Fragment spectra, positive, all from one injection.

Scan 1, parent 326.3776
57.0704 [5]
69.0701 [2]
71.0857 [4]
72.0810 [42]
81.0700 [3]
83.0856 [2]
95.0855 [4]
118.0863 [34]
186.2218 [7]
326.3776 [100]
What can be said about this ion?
Ion formula probably C22H48N+. This scan alone may not settle the call. Retention time: 5.5 min.
Peaks: 326.3776 C22H48N+ (precursor) | 186.2218 C12H28N+ | 83.0856 C6H11+ | 72.0810 C4H10N+ | 71.0857 C5H11+ | 69.0701 C5H9+ | 57.0704 C4H9+

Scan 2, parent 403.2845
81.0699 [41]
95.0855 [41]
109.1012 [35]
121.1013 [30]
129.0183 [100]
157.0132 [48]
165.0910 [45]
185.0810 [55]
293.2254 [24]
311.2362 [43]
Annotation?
Ion formula probably C25H39O4+. This scan alone may not settle the call. Retention time: 5.6 min.
Peaks: 311.2362 C22H31O+ loss of C3H8O3 | 293.2254 C22H29+ | 185.0810 C9H13O4+ | 165.0910 C10H13O2+ | 129.0183 C5H5O4+ | 121.1013 C9H13+ | 109.1012 C8H13+ | 95.0855 C7H11+ | 81.0699 C6H9+

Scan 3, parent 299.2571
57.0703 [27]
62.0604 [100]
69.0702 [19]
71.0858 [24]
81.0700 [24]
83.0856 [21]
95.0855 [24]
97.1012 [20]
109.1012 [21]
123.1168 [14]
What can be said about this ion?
The ion is C18H35O3+. Retention time: 5.6 min.
Chance of each structure for C18H34O3 [M+H]+: 10-Oxooctadecanoic acid, CCCCCCCCC(=O)CCCCCCCCC(=O)O, p=0.12 | FA 18:1+1O, CCCCCCCCC1OC1CCCCCCCC(=O)O, p=0.07 | something else, p=0.81
Peaks: 123.1168 C9H15+ | 109.1012 C8H13+ | 97.1012 C7H13+ | 95.0855 C7H11+ | 83.0856 C6H11+ | 81.0700 C6H9+ | 71.0858 C5H11+ | 69.0702 C5H9+ | 57.0703 C4H9+

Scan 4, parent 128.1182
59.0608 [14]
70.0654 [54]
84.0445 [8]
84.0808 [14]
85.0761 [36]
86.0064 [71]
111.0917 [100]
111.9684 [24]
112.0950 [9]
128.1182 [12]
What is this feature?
Likely formula C6H13N3 ([M+H]+, ion C6H14N3+). Retention time: 5.6 min.
Peaks: 128.1182 C6H14N3+ (precursor) | 111.0917 C6H11N2+ loss of NH3 | 85.0761 C4H9N2+ loss of C2H5N | 84.0808 C5H10N+ loss of CH4N2 | 70.0654 C4H8N+ loss of C2H6N2 | 59.0608 C2H7N2+ loss of C4H7N

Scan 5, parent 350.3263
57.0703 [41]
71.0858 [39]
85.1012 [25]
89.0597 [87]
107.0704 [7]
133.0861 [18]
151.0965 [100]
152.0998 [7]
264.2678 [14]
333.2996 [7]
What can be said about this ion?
Tentatively 2-[2-(2-tridecoxyethoxy)ethoxy]ethanol, CCCCCCCCCCCCCOCCOCCOCCO or a related isomer (C19H40O4, [M+NH4]+). Retention time: 5.6 min.
Chance of each structure for C19H40O4 [M+NH4]+: 2-[2-(2-tridecoxyethoxy)ethoxy]ethanol, CCCCCCCCCCCCCOCCOCCOCCO, p=0.58 | 2-[2-[2-(11-methyldodecoxy)ethoxy]ethoxy]ethanol, CC(C)CCCCCCCCCCOCCOCCOCCO, p=0.07 | something else, p=0.35
Peaks: 333.2996 C19H41O4+ loss of NH3 | 264.2678 C18H34N+ loss of CH10O4 | 151.0965 C6H15O4+ | 107.0704 C4H11O3+ | 85.1012 C6H13+ | 71.0858 C5H11+ | 57.0703 C4H9+

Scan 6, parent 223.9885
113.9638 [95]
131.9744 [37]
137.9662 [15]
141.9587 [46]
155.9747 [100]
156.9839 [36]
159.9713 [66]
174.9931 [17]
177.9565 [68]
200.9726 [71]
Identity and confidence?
Reads as inorganic or metal-containing ion. Retention time: 5.6 min.

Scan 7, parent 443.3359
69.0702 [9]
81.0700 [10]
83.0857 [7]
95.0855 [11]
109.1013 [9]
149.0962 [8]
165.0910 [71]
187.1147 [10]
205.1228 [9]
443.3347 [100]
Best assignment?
Low-mass fragments fit 109.1013 C8H13+, 95.0855 C7H11+, 83.0857 C6H11+, 81.0700 C6H9+, 69.0702 C5H9+. Retention time: 5.6 min.

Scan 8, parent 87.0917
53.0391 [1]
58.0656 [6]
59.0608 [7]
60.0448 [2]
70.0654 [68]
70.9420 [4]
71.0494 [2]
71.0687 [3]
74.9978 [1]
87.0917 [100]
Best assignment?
Tentatively Piperazine, C1CNCCN1 (C4H10N2, [M+H]+). Retention time: 5.6 min.
Chance of each structure for C4H10N2 [M+H]+: Piperazine, C1CNCCN1, p=0.70 | pyrrolidin-3-amine, NC1CCNC1, p=0.04 | something else, p=0.26
Peaks: 87.0917 C4H11N2+ (precursor) | 70.0654 C4H8N+ loss of NH3 | 59.0608 C2H7N2+ loss of C2H4 | 58.0656 C3H8N+ loss of CH3N

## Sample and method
Organism or sample type: Mus musculus
MS platform: Q-Exactive
Preparation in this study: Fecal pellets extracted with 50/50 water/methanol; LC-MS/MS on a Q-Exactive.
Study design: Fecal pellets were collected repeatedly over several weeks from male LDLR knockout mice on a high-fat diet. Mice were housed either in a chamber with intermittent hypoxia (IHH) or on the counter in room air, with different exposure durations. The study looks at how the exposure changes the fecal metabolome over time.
Extract: 50/50 water/methanol
Cage: 1
Genotype: LDLR knockout
Treatment: intermittent hypoxia (IHH)
Latitude and longitude as deposited: 32.84 N, 117.26 W
Time: collection 6
Setting: In chamber
Dose: 8 weeks
Material: feces
Medium: high-fat diet
Title: Mouse Fecal Metabolites
